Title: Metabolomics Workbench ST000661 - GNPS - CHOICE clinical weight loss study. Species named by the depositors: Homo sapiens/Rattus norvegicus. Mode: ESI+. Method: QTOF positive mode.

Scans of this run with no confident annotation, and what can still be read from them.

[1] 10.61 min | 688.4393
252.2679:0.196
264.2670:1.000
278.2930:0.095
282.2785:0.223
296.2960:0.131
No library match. Candidate ion formulas, none certain: C37H63NNaO9+ 0.31.

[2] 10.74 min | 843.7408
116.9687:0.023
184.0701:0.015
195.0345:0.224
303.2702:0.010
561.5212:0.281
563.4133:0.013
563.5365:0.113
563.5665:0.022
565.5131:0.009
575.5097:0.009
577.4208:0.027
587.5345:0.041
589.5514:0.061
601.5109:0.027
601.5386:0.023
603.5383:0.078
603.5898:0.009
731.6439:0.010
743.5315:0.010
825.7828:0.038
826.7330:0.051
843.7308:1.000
Ion formula probably C52H100NaO6+.

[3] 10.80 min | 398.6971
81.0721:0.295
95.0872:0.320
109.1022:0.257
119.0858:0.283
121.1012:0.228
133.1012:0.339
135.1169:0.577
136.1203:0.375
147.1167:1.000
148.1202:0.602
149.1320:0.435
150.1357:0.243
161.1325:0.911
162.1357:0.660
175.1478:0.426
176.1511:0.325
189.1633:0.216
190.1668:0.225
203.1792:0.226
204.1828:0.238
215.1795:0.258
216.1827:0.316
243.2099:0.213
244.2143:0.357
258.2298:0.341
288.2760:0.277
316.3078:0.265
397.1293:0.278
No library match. Formula: undetermined. Small ions: 161.1325 C12H17+, 149.1320 C11H17+, 147.1167 C11H15+, 135.1169 C10H15+, 133.1012 C10H13+, 121.1012 C9H13+, 119.0858 C9H11+.

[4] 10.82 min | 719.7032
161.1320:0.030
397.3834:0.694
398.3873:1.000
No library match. Candidate ion formulas, none certain: C46H91N2O3+ 0.55. If right, neutral C46H90N2O3, [M+H]+.

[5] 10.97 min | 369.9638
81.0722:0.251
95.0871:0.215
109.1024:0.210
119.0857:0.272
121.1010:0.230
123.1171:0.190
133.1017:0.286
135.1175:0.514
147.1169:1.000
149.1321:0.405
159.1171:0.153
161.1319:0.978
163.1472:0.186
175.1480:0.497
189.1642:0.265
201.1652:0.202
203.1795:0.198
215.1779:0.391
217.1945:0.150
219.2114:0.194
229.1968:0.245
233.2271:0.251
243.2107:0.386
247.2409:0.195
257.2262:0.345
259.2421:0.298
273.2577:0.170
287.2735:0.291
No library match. Formula: undetermined. Small ions: 161.1319 C12H17+, 149.1321 C11H17+, 147.1169 C11H15+, 135.1175 C10H15+, 133.1017 C10H13+, 123.1171 C9H15+, 121.1010 C9H13+, 119.0857 C9H11+.

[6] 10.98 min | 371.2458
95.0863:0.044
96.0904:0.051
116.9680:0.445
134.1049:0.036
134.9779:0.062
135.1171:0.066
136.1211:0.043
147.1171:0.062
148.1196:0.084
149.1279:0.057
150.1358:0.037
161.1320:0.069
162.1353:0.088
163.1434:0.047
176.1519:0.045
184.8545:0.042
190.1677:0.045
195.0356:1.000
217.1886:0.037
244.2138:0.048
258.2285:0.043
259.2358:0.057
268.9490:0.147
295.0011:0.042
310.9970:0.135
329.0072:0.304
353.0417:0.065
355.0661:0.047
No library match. Formula: undetermined. Small ions: 161.1320 C12H17+, 149.1279 C6H17N2O2+, 147.1171 C11H15+, 135.1171 C10H15+.

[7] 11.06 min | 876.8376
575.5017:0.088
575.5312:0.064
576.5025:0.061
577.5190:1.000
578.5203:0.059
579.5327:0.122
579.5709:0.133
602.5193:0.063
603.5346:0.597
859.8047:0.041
Likely formula C56H106O5 ([M+NH4]+, ion C56H110NO5+). Class: Glycerolipids. (p = 0.89)

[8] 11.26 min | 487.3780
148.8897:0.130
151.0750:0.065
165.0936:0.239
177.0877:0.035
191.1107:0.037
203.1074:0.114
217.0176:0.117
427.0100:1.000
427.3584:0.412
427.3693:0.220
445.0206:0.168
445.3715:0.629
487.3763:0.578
The ion is C31H51O4+. This scan alone may not settle the call. Some main peaks are unassigned, so the spectrum may be mixed.

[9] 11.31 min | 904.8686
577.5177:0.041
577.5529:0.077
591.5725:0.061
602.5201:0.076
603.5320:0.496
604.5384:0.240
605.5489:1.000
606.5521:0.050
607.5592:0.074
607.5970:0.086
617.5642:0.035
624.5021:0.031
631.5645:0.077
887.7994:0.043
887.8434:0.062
Ion formula probably C58H114NO5+. This ion alone may not settle the call. (p = 0.76)

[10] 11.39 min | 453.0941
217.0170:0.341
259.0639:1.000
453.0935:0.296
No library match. Candidate ion formulas, none certain: C17H22N2NaO9S+ 0.36.
